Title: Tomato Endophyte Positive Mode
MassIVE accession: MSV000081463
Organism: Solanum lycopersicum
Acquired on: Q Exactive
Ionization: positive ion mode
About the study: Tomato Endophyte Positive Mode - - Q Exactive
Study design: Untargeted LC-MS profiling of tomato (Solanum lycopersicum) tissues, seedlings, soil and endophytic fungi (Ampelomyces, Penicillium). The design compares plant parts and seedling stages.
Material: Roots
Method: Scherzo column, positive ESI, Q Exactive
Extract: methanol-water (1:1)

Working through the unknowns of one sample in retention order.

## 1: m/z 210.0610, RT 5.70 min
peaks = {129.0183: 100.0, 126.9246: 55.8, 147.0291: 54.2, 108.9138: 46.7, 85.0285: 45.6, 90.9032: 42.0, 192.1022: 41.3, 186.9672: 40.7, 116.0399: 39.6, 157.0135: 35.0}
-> Ion formula C6H12NO7+; adduct and structure open. A better scan would help confirm this.

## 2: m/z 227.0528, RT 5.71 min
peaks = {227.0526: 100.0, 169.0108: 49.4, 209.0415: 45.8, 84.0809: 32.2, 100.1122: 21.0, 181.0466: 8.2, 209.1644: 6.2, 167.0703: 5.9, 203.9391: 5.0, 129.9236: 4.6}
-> Precursor loses H2O to 209.0415, CH2O2 to 181.0466.

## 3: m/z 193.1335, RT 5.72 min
peaks = {105.0335: (100.0, "C7H5O+"), 176.1071: (74.4, "C11H14NO+"), 72.0811: (20.2, "C4H10N+"), 193.1336: (15.2, "precursor"), 134.0600: (6.7, "C8H8NO+"), 95.0491: 3.5, 122.0600: 2.6, 129.0182: 1.4}
-> Tentatively Aminobutyl benzamide, NCCCCNC(=O)c1ccccc1 (C11H16N2O, [M+H]+). Likely class: Benzene and substituted derivatives. Confidence 0.68.
Structure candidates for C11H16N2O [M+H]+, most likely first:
  Aminobutyl benzamide, NCCCCNC(=O)c1ccccc1 0.68
  not listed 0.32

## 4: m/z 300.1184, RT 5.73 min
peaks = {199.0714: (100.0, "C8H11N2O4+"), 300.1185: (37.4, "precursor"), 114.0551: (27.2, "C5H8NO2+"), 171.0402: (9.9, "C6H7N2O4+"), 127.0503: (8.2, "C5H7N2O2+"), 155.0816: (6.7, "C7H11N2O2+"), 86.0602: (6.7, "C4H8NO+"), 153.0660: (5.2, "C7H9N2O2+"), 181.0607: 3.8, 109.0764: 2.3}
-> Likely formula C12H17N3O6 ([M+H]+, ion C12H18N3O6+). Confidence 0.89.

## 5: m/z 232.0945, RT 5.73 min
peaks = {112.9998: 100.0, 187.0372: (19.7, "C9H8NaO3+"), 214.1446: 11.1, 232.0968: (10.5, "precursor"), 214.1079: 10.1, 204.1021: 8.3, 99.0446: (6.1, "C5H7O2+"), 186.0907: 5.9, 188.1763: 4.8, 72.0811: (4.4, "C4H10N+")}
-> Ion formula probably C11H15NNaO3+. Another ion of the same compound would help confirm this. Confidence 0.80.

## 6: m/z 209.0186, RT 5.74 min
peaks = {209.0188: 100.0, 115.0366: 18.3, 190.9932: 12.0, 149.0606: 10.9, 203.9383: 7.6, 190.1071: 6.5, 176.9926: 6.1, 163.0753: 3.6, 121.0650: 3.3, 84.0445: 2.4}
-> Ion formula C4H11NaO6P+; adduct and structure open. A better scan would help confirm this.

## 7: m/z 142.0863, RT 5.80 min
peaks = {142.0864: (100.0, "precursor"), 84.0809: (81.4, "C5H10N+"), 81.0701: (10.9, "C6H9+"), 96.0808: (8.5, "C6H10N+"), 125.0598: (7.5, "C7H9O2+"), 124.1121: 7.2, 124.0757: (4.9, "C7H10NO+"), 83.0493: (3.8, "C5H7O+"), 79.0545: 2.9, 97.0651: 2.4}
-> Ion formula C7H12NO2+; adduct and structure open. A better scan would help confirm this. Confidence 0.97.

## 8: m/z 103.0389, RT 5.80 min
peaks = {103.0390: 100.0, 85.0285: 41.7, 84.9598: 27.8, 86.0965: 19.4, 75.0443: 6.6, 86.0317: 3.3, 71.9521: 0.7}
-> Precursor loses H2O to 85.0285, CO to 75.0443. Fragments with one fitting formula: 85.0285 C4H5O2+, 75.0443 C3H7O2+.

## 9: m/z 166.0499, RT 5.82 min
peaks = {166.0500: (100.0, "precursor"), 120.0808: 17.7, 95.0492: (11.1, "C6H7O+"), 110.0601: (10.3, "C6H8NO+"), 138.0549: (6.2, "C7H8NO2+"), 151.0265: (5.4, "C7H5NO3+•"), 108.0443: (5.2, "C6H6NO+"), 123.0441: (4.4, "C7H7O2+"), 122.0600: (4.4, "C7H8NO+"), 143.9274: 2.2}
-> Likely formula C8H7NO3 ([M+H]+, ion C8H8NO3+). Confidence 0.87.
Structure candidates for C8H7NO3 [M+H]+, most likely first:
  Coixol, COc1ccc2nc(O)oc2c1 0.45
  5-methoxy-3H-1,3-benzoxazol-2-one, COc1ccc2oc(=O)[nH]c2c1 0.11
  not listed 0.44

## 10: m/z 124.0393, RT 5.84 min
peaks = {124.0394: (100.0, "precursor"), 96.0444: (11.1, "C5H6NO+"), 80.0497: (6.4, "C5H6N+"), 112.0394: 4.4, 96.0808: 2.5, 82.0654: 1.4, 94.0289: (0.7, "C5H4NO+"), 81.0698: 0.5, 79.0545: 0.5}
-> Likely formula C6H5NO2 ([M+H]+, ion C6H6NO2+). Confidence 0.78.

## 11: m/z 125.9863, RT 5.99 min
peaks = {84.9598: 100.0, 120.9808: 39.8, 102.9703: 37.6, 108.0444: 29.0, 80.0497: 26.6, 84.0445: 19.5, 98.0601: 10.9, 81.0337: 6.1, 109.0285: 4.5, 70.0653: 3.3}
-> Likely calcium adduct ion: CaC3H4NO2+. Confidence 0.65.

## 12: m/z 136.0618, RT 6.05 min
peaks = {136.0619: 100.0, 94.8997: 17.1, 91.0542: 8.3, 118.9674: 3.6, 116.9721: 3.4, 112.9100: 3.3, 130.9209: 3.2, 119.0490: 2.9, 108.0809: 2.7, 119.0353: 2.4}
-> Ion formula C5H6N5+; adduct and structure open.

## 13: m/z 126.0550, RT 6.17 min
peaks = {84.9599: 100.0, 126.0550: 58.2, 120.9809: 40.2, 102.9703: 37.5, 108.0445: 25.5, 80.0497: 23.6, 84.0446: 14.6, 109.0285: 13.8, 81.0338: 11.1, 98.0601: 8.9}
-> Likely formula C6H7NO2 ([M+H]+, ion C6H8NO2+). Some main peaks are unassigned, so the spectrum may be mixed.

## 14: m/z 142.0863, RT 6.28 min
peaks = {142.0863: (100.0, "precursor"), 84.0809: (78.6, "C5H10N+"), 96.0807: (10.5, "C6H10N+"), 81.0700: (9.6, "C6H9+"), 124.1120: 7.4, 125.0597: (6.5, "C7H9O2+"), 124.0757: (4.9, "C7H10NO+"), 80.0497: (4.7, "C5H6N+"), 83.0491: (4.0, "C5H7O+"), 79.0543: 2.9}
-> Ion formula C7H12NO2+; adduct and structure open. A better scan would help confirm this. Confidence 0.97.

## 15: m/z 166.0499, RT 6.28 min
peaks = {166.0499: (100.0, "precursor"), 120.0808: 15.1, 110.0601: (13.1, "C6H8NO+"), 95.0491: (10.5, "C6H7O+"), 151.0264: (6.4, "C7H5NO3+•"), 138.0550: (5.6, "C7H8NO2+"), 108.0443: (5.5, "C6H6NO+"), 122.0603: (5.1, "C7H8NO+"), 143.9271: 4.9, 123.0441: (4.0, "C7H7O2+")}
-> Likely formula C8H7NO3 ([M+H]+, ion C8H8NO3+). Confidence 0.87.
Structure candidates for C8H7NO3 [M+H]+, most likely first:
  Coixol, COc1ccc2nc(O)oc2c1 0.45
  5-methoxy-3H-1,3-benzoxazol-2-one, COc1ccc2oc(=O)[nH]c2c1 0.11
  not listed 0.44
